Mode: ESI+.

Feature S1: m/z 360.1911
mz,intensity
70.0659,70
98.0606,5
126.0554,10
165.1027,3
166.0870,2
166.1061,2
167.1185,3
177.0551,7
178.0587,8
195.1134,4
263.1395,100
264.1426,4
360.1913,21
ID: Tentatively Pro-Pro-Phe, O=C(O)C(Cc1ccccc1)NC(=O)C1CCCN1C(=O)C1CCCN1 or a related isomer (C19H25N3O4, [M+H]+). Class: Polypeptides. Confidence 0.52. tR 9.9 min.
Chance of each structure for C19H25N3O4 [M+H]+: Pro-Pro-Phe, O=C(O)C(Cc1ccccc1)NC(=O)C1CCCN1C(=O)C1CCCN1, p=34% | Pro-Phe-Pro, O=C(NC(Cc1ccccc1)C(=O)N1CCCC1C(=O)O)C1CCCN1, p=4% | something else, p=62%
Peaks: 360.1913: C19H26N3O4+ (precursor) | 263.1395: C14H19N2O3+ | 195.1134: C10H15N2O2+ | 177.0551: C10H9O3+ | 126.0554: C6H8NO2+ | 98.0606: C5H8NO+ | 70.0659: C4H8N+

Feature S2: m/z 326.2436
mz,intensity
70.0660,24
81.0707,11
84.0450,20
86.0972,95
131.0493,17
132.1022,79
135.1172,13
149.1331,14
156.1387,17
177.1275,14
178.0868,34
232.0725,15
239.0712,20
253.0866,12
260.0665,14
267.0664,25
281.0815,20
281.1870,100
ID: Losses from the precursor: C2H7N to 281.1870. By mass alone: 156.1387 C9H18NO+, 149.1331 C11H17+, 135.1172 C10H15+, 132.1022 C6H14NO2+, 86.0972 C5H12N+, 84.0450 C4H6NO+, 81.0707 C6H9+, 70.0660 C4H8N+. Often a marker: 86.0972 (leucine or isoleucine immonium), 84.0450 (glutamate or glutamine fragment), 70.0660 (proline immonium); isomers are possible. Candidate ion formulas, none certain: C17H32N3O3+ (score 0.47, explains 71%). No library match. tR 9.9 min.

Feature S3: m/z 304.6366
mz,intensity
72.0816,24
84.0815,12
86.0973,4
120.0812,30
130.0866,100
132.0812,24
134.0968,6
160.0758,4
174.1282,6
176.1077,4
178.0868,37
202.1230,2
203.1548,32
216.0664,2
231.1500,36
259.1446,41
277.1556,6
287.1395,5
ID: By mass alone: 84.0815 C5H10N+, 72.0816 C4H10N+. No confident formula. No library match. tR 9.9 min.

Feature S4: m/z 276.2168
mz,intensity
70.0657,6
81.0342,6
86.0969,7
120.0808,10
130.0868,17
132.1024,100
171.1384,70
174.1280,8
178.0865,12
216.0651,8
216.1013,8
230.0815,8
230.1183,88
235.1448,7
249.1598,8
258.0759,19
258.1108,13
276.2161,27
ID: Ion C14H30NO4+, likely [M+H]+ of C14H29NO4; structure open. Confidence 0.76. tR 9.9 min.
Peaks: 276.2161: C14H30NO4+ (precursor) | 174.1280: C12H16N+ | 171.1384: C10H19O2+ | 132.1024: C6H14NO2+ | 130.0868: C6H12NO2+ | 120.0808: C8H10N+ | 86.0969: C5H12N+ | 81.0342: C5H5O+ | 70.0657: C4H8N+

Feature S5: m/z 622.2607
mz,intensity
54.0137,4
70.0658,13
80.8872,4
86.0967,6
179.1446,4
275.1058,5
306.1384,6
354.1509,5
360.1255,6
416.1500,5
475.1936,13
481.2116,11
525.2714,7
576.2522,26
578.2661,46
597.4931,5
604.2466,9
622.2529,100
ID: By mass alone: 86.0967 C5H12N+, 70.0658 C4H8N+. Often a marker: 70.0658 (proline immonium); isomers are possible. No confident formula. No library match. tR 9.9 min.

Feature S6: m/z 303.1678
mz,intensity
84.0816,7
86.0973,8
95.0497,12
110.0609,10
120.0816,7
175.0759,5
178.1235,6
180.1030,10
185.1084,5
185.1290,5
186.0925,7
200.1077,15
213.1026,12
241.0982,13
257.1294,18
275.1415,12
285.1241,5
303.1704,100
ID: Composition C15H24N2NaO3+; not identified further. Class: Carboxylic acids and derivatives. Another ion of the same compound would help confirm this. Confidence 0.90. tR 10.0 min.
Peaks: 303.1704: C15H24N2NaO3+ (precursor) | 200.1077: C13H14NO+ | 186.0925: C12H12NO+ | 185.1290: C9H17N2O2+ | 185.1084: C12H13N2+ | 180.1030: C10H14NO2+ | 178.1235: C11H16NO+ | 175.0759: C11H11O2+ | 120.0816: C8H10N+ | 110.0609: C6H8NO+ | 95.0497: C6H7O+ | 86.0973: C5H12N+ | 84.0816: C5H10N+

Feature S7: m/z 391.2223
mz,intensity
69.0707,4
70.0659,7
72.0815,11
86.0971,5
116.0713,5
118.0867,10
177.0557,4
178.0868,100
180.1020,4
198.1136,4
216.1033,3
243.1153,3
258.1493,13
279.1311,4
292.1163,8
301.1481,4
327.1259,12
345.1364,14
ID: By mass alone: 118.0867 C5H12NO2+, 116.0713 C5H10NO2+, 86.0971 C5H12N+, 72.0815 C4H10N+, 70.0659 C4H8N+. Candidate ion formulas, none certain: C21H31N2O5+ (score 0.48, explains 69%). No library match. tR 10.0 min.

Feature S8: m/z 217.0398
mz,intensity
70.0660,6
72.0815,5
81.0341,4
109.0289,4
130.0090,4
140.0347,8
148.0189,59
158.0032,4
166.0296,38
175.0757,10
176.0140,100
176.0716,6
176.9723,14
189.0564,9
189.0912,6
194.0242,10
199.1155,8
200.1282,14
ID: By mass alone: 140.0347 C6H6NO3+, 70.0660 C4H8N+. No confident formula. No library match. tR 10.0 min.

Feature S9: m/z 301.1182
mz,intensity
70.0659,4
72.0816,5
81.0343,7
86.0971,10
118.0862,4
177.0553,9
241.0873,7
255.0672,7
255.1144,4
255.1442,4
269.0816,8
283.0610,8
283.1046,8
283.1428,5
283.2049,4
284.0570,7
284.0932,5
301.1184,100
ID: Composition C16H17N2O4+; not identified further. This scan alone may not settle the call. tR 10.0 min.

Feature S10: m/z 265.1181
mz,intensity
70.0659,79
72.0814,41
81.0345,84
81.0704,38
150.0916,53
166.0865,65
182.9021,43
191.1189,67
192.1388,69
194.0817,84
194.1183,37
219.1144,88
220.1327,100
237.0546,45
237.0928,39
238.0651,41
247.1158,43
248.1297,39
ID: Losses from the precursor: CH2O2 to 219.1144, C2H2O3 to 191.1189. By mass alone: 150.0916 C9H12NO+, 81.0704 C6H9+, 72.0814 C4H10N+, 70.0659 C4H8N+. Often a marker: 70.0659 (proline immonium); isomers are possible. No confident formula. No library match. tR 10.0 min.

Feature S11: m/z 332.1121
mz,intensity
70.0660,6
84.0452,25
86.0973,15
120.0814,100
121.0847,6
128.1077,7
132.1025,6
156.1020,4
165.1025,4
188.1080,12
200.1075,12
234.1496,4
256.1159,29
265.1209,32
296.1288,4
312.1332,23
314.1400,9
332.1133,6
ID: Ion C17H18NO6+, likely [M+H]+ of C17H17NO6; structure open. This scan alone may not settle the call. Confidence 0.77. tR 10.0 min.
Peaks: 332.1133: C17H18NO6+ (precursor) | 200.1075: C13H14NO+ | 188.1080: C12H14NO+ | 120.0814: C8H10N+ | 86.0973: C5H12N+ | 84.0452: C4H6NO+ | 70.0660: C4H8N+

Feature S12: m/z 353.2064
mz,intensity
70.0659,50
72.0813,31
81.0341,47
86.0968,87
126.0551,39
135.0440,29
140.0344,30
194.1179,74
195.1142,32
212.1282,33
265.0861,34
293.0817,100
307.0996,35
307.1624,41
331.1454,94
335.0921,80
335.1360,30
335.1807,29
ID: Best ion formula, uncertain: C18H29N2O5+. Another ion of the same compound would help confirm this. tR 10.0 min.

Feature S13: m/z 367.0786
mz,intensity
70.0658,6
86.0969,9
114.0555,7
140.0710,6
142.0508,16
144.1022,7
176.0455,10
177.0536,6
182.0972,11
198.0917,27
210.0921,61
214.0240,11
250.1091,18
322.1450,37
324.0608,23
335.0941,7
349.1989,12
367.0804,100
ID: By mass alone: 144.1022 C7H14NO2+, 142.0508 C6H8NO3+, 140.0710 C7H10NO2+, 114.0555 C5H8NO2+, 86.0969 C5H12N+, 70.0658 C4H8N+. Often a marker: 86.0969 (leucine or isoleucine immonium); isomers are possible. No confident formula. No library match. tR 10.0 min.

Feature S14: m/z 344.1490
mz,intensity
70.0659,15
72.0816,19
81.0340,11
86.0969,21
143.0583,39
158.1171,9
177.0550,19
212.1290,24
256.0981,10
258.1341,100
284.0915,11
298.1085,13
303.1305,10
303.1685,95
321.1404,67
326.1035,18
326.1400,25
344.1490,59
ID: Best ion formula, uncertain: C19H22NO5+. Another ion of the same compound would help confirm this. tR 10.0 min.

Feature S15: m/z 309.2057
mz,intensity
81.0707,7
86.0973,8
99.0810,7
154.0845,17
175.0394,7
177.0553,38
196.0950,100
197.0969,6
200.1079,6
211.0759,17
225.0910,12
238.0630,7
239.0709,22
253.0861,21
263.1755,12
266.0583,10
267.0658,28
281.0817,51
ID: Best ion formula, uncertain: C18H29O4+. Much of the strong signal is not assigned to this ion. tR 10.0 min.

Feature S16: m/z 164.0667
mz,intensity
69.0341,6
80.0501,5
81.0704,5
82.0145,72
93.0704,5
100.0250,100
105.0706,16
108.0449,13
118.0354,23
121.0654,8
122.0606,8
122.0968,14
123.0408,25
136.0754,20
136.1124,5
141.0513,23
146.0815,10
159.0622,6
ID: By mass alone: 105.0706 C8H9+, 93.0704 C7H9+. No confident formula. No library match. tR 10.0 min.

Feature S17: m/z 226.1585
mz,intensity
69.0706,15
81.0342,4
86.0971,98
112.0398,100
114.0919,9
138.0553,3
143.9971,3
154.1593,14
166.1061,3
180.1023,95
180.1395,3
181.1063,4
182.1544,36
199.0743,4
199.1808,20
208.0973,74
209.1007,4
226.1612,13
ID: By mass alone: 86.0971 C5H12N+, 69.0706 C5H9+. No confident formula. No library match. tR 10.0 min.

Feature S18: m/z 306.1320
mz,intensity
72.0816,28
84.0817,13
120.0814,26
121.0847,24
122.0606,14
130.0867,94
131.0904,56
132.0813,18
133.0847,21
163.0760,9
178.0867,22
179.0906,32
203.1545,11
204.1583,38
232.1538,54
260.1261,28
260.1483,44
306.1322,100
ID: By mass alone: 132.0813 C9H10N+, 130.0867 C6H12NO2+, 122.0606 C7H8NO+, 120.0814 C8H10N+, 84.0817 C5H10N+, 72.0816 C4H10N+. Often a marker: 120.0814 (phenylalanine immonium); isomers are possible. No confident formula. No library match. tR 10.0 min.

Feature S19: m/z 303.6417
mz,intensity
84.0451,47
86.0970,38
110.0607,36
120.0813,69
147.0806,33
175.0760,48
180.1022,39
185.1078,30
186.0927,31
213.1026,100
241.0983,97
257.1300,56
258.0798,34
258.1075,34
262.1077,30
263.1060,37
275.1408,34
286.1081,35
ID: By mass alone: 86.0970 C5H12N+, 84.0451 C4H6NO+. Often a marker: 86.0970 (leucine or isoleucine immonium), 84.0451 (glutamate or glutamine fragment); isomers are possible. No confident formula. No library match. tR 10.0 min.

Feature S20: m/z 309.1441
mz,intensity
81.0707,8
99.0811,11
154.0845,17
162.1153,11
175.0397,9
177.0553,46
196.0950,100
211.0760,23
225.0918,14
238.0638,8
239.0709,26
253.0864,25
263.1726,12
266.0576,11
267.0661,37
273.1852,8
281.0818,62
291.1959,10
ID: Best ion formula, uncertain: C15H21N2O5+. Another ion of the same compound would help confirm this. tR 10.0 min.

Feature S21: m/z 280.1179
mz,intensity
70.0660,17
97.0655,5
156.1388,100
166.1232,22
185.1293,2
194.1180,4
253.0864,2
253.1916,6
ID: Ion C14H18NO5+, likely [M+H]+ of C14H17NO5; structure open. tR 10.0 min.

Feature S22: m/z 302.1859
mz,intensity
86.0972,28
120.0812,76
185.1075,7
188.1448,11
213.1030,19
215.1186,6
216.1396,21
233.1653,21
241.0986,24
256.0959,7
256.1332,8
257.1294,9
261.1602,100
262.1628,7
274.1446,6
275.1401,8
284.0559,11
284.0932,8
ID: Best ion formula, uncertain: C17H24N3O2+. Confidence 0.56. tR 10.0 min.
Peaks: 261.1602: C15H21N2O2+ | 257.1294: C15H17N2O2+ | 233.1653: C14H21N2O+ | 216.1396: C14H18NO+ | 215.1186: C13H15N2O+ | 213.1030: C13H13N2O+ | 188.1448: C13H18N+ | 185.1075: C12H13N2+ | 120.0812: C8H10N+ | 86.0972: C5H12N+

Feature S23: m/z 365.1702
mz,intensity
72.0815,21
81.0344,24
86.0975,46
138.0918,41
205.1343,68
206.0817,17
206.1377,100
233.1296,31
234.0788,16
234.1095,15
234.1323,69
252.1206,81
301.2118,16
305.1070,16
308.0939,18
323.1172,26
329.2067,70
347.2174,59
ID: Best ion formula, uncertain: C18H25N2O6+. Another ion of the same compound would help confirm this. tR 10.0 min.

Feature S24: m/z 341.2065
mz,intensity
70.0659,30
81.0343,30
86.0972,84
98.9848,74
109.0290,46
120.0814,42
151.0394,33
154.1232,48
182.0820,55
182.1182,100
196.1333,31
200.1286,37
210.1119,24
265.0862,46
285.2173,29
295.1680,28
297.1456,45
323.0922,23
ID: Ion C17H29N2O5+, likely [M+H]+ of C17H28N2O5; structure open. This scan alone may not settle the call. Confidence 0.74. tR 10.0 min.
Peaks: 297.1456: C14H21N2O5+ | 200.1286: C10H18NO3+ | 196.1333: C11H18NO2+ | 182.1182: C10H16NO2+ | 182.0820: C9H12NO3+ | 154.1232: C9H16NO+ | 151.0394: C8H7O3+ | 120.0814: C8H10N+ | 109.0290: C6H5O2+ | 86.0972: C5H12N+ | 81.0343: C5H5O+ | 70.0659: C4H8N+

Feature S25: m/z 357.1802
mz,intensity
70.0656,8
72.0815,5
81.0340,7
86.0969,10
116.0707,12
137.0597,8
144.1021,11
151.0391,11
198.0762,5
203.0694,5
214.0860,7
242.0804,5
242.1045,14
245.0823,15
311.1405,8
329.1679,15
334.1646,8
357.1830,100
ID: Best ion formula, uncertain: C20H25N2O4+. This scan alone may not settle the call. Confidence 0.69. tR 10.0 min.
Peaks: 357.1830: C20H25N2O4+ (precursor) | 311.1405: C18H19N2O3+ | 245.0823: C14H13O4+ | 198.0762: C9H12NO4+ | 151.0391: C8H7O3+ | 144.1021: C7H14NO2+ | 137.0597: C8H9O2+ | 116.0707: C5H10NO2+ | 86.0969: C5H12N+ | 81.0340: C5H5O+ | 72.0815: C4H10N+ | 70.0656: C4H8N+

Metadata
Source given for the study: cereal vinegar sediment (food)
MS platform: Q Exactive HF-X
Method: positive mode, HSS T3, Q Exactive HF-X
Extract: 80% methanol
Material: cereal vinegar sediment
Data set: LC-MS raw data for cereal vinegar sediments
